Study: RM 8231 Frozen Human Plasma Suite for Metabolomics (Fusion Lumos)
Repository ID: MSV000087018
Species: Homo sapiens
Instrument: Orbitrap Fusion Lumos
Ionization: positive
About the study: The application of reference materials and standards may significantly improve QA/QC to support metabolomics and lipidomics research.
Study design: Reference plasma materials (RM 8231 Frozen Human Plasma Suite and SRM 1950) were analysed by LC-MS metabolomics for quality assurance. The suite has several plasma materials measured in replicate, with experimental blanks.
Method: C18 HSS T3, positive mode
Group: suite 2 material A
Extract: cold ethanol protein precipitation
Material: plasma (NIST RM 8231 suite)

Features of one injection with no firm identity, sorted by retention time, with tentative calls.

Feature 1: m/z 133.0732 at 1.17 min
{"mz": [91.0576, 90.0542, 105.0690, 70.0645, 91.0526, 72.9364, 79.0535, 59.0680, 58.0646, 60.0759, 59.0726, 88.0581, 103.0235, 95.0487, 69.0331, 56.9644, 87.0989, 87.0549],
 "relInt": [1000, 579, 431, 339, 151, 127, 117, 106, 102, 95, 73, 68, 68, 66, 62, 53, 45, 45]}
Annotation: Fragments with one fitting formula: 105.0690 C8H9+, 90.0542 C3H8NO2+, 79.0535 C6H7+, 70.0645 C4H8N+, 58.0646 C3H8N+. Commonly read as 70.0645 (proline immonium), though other structures fit.

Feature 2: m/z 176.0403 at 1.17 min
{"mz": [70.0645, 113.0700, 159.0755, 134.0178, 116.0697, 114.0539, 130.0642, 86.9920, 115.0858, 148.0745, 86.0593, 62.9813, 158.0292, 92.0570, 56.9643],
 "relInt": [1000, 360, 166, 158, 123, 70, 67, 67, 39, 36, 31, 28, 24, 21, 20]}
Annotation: Fragments with one fitting formula: 130.0642 C9H8N+.

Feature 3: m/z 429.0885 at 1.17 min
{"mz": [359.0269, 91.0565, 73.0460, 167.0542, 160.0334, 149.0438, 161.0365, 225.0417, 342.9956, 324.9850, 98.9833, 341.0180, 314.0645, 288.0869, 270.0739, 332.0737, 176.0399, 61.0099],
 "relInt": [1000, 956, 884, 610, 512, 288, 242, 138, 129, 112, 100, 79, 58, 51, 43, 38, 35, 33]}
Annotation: Likely siloxane background ion.

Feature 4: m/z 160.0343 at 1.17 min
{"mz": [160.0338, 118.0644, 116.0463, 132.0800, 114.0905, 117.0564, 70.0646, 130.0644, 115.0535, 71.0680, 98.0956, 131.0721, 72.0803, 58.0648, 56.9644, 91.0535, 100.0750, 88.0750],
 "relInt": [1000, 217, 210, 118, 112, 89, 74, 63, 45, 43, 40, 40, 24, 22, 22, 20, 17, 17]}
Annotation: Fragments with one fitting formula: 115.0535 C9H7+, 91.0535 C7H7+.

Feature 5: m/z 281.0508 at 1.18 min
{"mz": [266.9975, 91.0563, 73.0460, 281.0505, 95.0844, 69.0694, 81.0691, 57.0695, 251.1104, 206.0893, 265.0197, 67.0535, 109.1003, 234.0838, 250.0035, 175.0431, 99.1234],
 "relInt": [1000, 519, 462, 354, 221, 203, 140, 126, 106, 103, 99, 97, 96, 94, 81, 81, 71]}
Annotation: Likely siloxane background ion.

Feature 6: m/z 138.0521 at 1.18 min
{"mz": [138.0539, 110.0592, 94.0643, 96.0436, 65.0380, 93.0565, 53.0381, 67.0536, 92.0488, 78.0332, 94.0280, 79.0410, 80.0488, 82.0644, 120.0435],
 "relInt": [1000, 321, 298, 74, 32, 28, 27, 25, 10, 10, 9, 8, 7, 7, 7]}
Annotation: Fragments with one fitting formula: 110.0592 C6H8NO+, 96.0436 C5H6NO+, 67.0536 C5H7+, 53.0381 C4H5+.

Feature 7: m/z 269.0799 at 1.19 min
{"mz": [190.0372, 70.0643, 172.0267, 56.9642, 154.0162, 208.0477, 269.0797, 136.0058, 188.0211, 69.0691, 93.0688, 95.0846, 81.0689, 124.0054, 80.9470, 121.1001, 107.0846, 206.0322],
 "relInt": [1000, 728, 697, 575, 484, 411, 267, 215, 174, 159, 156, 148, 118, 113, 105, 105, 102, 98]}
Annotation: Reads as calcium adduct ion (CaC10H17N2O4+).

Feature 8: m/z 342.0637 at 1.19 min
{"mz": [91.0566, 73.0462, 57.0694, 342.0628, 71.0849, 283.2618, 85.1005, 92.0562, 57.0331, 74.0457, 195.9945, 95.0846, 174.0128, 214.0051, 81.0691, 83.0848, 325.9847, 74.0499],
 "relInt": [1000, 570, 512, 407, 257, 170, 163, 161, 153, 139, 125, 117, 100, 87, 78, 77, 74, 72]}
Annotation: Fragments with one fitting formula: 95.0846 C7H11+, 85.1005 C6H13+, 83.0848 C6H11+, 81.0691 C6H9+, 71.0849 C5H11+, 57.0694 C4H9+, 57.0331 C3H5O+.

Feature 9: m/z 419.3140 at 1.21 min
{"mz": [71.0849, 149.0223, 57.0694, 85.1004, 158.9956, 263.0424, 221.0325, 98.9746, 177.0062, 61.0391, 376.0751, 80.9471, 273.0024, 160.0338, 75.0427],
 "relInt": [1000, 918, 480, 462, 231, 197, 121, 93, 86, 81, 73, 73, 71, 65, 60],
 "ion": ["C5H11+", "C8H5O3+", "C4H9+", "C6H13+", "", "", "", "", "", "", "", "", "", "", "C3H7O2+"]}
Annotation: Best ion formula, uncertain: C26H43O4+. The call may need more than this one scan.

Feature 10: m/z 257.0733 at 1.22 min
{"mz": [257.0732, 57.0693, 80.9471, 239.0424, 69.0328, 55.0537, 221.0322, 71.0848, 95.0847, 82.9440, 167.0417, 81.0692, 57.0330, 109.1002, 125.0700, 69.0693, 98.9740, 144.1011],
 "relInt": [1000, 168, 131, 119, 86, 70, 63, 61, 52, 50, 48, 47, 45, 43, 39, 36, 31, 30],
 "ion": ["precursor", "C4H9+", "", "", "C4H5O+", "C4H7+", "", "C5H11+", "C7H11+", "", "C5H8N2NaO3+ (loss of C3H6O3)", "C6H9+", "C3H5O+", "", "C6H9N2O+", "C5H9+", "", "C7H14NO2+"]}
Annotation: Best ion formula, uncertain: C8H14N2NaO6+. May be an in-source fragment.

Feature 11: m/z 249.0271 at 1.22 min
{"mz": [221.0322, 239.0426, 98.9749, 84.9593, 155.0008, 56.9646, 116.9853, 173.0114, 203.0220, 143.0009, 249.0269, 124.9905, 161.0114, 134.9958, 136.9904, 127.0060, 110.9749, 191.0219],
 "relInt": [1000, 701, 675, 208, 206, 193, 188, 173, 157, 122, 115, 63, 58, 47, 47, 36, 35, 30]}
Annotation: Reads as calcium adduct ion (CaC7H13O7+).

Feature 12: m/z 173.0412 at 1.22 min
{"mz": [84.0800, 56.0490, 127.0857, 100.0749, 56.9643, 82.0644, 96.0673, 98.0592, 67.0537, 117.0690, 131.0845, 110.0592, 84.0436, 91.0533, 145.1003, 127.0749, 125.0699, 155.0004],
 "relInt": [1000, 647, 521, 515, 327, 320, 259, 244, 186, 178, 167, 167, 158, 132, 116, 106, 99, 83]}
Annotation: No annotation.

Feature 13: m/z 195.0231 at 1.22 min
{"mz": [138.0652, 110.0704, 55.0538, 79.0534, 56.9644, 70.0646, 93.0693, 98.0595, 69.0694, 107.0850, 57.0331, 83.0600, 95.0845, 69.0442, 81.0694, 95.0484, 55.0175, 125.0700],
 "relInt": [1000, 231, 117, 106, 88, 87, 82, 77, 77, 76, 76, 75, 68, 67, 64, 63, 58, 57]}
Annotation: Fragments with one fitting formula: 95.0484 C6H7O+, 79.0534 C6H7+, 69.0442 C3H5N2+, 55.0175 C3H3O+.

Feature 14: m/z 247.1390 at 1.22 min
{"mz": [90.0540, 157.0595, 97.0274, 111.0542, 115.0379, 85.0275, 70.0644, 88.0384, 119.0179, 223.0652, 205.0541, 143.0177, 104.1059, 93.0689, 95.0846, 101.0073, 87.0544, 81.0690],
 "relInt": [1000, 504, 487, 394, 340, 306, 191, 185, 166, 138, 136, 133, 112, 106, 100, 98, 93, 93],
 "ion": ["C3H8NO2+", "C6H9N2O3+ (loss of C3H10N2O)", "C5H5O2+", "C5H7N2O+", "C5H7O3+", "C4H5O2+", "C4H8N+", "C3H6NO2+", "", "", "", "", "C5H14NO+", "C7H9+", "C7H11+", "", "C3H7N2O+", "C6H9+"]}
Annotation: Best ion formula, uncertain: C9H19N4O4+. Another ion of the same compound would help confirm this.

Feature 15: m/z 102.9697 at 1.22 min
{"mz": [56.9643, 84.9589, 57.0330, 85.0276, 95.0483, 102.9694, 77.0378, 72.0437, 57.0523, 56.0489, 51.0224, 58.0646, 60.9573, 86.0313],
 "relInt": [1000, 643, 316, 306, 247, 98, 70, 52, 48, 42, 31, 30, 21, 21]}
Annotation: Reads as calcium adduct ion (CaCH3O3+).
